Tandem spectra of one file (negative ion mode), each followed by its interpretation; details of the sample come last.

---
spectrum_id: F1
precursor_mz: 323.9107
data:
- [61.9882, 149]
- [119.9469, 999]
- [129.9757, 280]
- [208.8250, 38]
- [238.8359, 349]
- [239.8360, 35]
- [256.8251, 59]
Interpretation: Likely inorganic or metal-containing ion. (p = 0.80). Energy setting: 20.

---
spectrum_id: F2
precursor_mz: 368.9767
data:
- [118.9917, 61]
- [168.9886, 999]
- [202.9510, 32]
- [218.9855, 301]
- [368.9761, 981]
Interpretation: Candidate ion formulas, none certain: C11H5ClF3N2O7- (87% of fragment height). Energy setting: 20.

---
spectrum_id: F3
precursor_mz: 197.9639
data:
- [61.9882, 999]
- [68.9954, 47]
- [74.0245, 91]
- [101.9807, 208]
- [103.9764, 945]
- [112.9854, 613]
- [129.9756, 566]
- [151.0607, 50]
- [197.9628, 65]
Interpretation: Likely inorganic or metal-containing ion. (p = 0.80). Energy setting: 15.

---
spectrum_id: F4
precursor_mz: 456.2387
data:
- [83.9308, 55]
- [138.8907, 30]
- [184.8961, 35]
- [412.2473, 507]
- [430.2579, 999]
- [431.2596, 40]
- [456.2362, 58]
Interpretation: Ion formula probably C26H34NO6-. Some main peaks are unassigned, so the spectrum may be mixed. Energy setting: 25.

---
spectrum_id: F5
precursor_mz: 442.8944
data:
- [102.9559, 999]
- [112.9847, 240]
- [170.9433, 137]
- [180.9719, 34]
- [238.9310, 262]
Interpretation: Likely inorganic or metal-containing ion. (p = 0.80). Energy setting: 25.

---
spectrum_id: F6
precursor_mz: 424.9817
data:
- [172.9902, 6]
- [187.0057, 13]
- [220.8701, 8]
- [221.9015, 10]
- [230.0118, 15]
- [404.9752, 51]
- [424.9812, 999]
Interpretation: Likely inorganic or metal-containing ion. (p = 0.80). Energy setting: 20.

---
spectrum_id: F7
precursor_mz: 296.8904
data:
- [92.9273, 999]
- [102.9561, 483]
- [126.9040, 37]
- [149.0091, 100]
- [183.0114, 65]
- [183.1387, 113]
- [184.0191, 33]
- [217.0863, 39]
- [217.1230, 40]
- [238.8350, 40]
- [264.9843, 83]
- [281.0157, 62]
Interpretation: Likely salt cluster ion: C3H3O6Cl2Na4-. (p = 0.94). Energy setting: 30.

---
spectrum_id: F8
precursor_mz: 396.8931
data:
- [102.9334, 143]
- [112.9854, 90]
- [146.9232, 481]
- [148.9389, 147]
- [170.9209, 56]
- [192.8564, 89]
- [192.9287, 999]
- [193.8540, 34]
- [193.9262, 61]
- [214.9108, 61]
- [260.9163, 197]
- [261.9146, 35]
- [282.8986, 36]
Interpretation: Likely inorganic or metal-containing ion. (p = 0.80). Energy setting: 20.

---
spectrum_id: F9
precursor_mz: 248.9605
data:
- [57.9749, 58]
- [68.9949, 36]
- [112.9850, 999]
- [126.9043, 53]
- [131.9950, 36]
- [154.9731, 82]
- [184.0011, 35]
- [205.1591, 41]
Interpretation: Likely inorganic or metal-containing ion. (p = 0.80). Energy setting: 30.

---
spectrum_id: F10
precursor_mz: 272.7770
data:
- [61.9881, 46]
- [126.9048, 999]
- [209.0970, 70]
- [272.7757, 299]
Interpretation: Likely inorganic or metal-containing ion. (p = 0.80). Energy setting: 40.

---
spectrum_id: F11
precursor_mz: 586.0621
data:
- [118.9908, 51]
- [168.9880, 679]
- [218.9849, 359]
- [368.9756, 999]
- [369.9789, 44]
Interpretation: Likely inorganic or metal-containing ion. (p = 0.80). Energy setting: 25.

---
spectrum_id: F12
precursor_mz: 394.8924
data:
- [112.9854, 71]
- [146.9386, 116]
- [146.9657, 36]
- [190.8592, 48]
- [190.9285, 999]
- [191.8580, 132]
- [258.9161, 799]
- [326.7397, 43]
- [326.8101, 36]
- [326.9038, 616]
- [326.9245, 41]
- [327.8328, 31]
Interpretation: Likely inorganic or metal-containing ion. (p = 0.80). Energy setting: 10.

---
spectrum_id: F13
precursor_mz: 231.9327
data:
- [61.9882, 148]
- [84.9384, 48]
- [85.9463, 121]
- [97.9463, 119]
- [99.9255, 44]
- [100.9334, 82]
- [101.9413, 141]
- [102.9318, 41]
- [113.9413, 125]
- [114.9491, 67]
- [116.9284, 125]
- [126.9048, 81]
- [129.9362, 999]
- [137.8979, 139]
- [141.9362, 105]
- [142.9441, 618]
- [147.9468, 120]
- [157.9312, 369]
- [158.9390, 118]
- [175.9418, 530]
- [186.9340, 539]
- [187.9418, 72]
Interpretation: Likely inorganic or metal-containing ion. (p = 0.80). Energy setting: 25.

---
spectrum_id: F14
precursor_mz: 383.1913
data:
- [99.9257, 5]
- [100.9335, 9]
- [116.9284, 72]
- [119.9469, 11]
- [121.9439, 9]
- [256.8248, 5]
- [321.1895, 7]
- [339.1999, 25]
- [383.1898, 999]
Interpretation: Likely iron adduct ion: FeC16H38NO3Cl-. (p = 0.51). Energy setting: 20.

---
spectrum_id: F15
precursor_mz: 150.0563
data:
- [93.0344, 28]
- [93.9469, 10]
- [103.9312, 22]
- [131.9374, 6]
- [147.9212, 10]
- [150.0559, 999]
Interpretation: C8H8NO2-; most likely C8H9NO2 as [M-H]-. No structure assigned. Energy setting: 10.

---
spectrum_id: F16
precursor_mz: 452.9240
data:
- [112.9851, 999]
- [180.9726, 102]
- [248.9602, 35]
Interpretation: Likely salt cluster ion: C7H7O14Na6-. (p = 0.96). Energy setting: 30.

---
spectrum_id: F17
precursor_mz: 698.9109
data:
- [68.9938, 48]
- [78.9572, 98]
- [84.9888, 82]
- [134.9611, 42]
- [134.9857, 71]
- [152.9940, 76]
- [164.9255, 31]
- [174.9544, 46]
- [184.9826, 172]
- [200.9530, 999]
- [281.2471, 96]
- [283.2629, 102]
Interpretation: Likely inorganic or metal-containing ion. (p = 0.80). Energy setting: 50.

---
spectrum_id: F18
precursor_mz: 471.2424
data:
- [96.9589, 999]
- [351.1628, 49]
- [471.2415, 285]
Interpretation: C24H39O7S-; most likely C24H40O7S as [M-H]-. No structure assigned. Likely class: Steroids and steroid derivatives. (p = 0.84). Energy setting: 50.
Peaks: 471.2415 = precursor; 351.1628 = C19H27O4S-; 96.9589 = HO4S-
Ranked candidates for C24H40O7S [M-H]-: 0.26 3-Ketopetromyzonol sulfate, CC(CCCOS(=O)(=O)O)C1CCC2C3C(O)CC4CC(=O)CCC4(C)C3CC(O)C12C; 0.07 Chenodeoxycholic acid sulfate, CC(CCC(=O)O)C1CCC2C3C(OS(=O)(=O)O)CC4CC(O)CCC4(C)C3CCC12C; 0.06 Ursodeoxycholic acid 3-sulfate, CC(CCC(=O)O)C1CCC2C3C(O)CC4CC(OS(=O)(=O)O)CCC4(C)C3CCC12C; 0.04 CC(CCC(=O)O)C1CCC2C3CCC4CC(OS(=O)(=O)O)CCC4(C)C3CC(O)C12C; 0.03 deoxycholic acid 12-sulfate, CC(CCC(=O)O)C1CCC2C3CCC4CC(O)CCC4(C)C3CC(OS(=O)(=O)O)C12C; 0.54 something else

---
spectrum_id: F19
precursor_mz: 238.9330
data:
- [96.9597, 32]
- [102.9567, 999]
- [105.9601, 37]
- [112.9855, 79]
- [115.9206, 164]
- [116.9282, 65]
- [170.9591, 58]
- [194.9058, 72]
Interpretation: Likely inorganic or metal-containing ion. (p = 0.80). Energy setting: 30.

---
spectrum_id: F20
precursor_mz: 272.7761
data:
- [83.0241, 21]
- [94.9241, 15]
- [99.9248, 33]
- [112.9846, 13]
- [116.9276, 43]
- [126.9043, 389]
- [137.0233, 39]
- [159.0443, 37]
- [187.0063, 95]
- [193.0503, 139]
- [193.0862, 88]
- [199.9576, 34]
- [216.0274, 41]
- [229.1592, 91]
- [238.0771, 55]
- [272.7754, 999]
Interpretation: Likely inorganic or metal-containing ion. A better scan would help confirm this. (p = 0.73). Energy setting: 25.

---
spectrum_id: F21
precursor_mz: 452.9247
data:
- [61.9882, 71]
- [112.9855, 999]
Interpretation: Likely salt cluster ion: C7H7O14Na6-. (p = 0.96). Energy setting: 40.

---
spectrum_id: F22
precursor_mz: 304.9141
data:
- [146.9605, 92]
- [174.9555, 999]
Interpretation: Likely inorganic or metal-containing ion. A better scan would help confirm this. (p = 0.78). Energy setting: 20.

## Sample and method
Species named by the depositors: Homo sapiens
Title: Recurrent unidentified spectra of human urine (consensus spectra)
